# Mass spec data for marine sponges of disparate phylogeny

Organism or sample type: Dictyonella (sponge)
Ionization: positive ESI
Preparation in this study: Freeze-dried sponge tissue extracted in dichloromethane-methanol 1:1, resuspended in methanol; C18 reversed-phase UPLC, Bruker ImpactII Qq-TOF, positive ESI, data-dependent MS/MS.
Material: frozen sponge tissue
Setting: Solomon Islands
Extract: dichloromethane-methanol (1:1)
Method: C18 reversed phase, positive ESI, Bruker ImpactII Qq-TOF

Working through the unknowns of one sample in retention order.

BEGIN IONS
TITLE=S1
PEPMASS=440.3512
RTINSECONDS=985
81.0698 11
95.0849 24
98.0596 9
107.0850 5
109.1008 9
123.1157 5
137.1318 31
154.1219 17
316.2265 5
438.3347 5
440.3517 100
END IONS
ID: C29H46NO2+; most likely C29H45NO2 as [M+H]+. No structure assigned. Estimated probability 0.76.
Peaks: 440.3517 = C29H46NO2+ precursor | 316.2265 = C20H30NO2+ | 154.1219 = C9H16NO+ | 123.1157 = C9H15+ | 109.1008 = C8H13+ | 107.0850 = C8H11+ | 98.0596 = C5H8NO+ | 95.0849 = C7H11+ | 81.0698 = C6H9+

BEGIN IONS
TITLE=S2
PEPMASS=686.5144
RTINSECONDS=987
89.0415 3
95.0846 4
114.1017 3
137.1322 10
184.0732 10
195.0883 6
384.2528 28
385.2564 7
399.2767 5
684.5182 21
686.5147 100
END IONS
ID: By mass alone: 114.1017 C5H12N3+. Formula: undetermined. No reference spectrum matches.

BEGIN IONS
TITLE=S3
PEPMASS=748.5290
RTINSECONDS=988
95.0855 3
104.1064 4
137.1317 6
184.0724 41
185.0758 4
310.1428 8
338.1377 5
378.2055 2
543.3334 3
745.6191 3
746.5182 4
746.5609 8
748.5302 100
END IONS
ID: Best ion formula, uncertain: C43H75NO7P+. Estimated probability 0.79.
Peaks: 748.5302 = C43H75NO7P+ precursor | 184.0724 = C5H15NO4P+ | 104.1064 = C5H14NO+ | 95.0855 = C7H11+
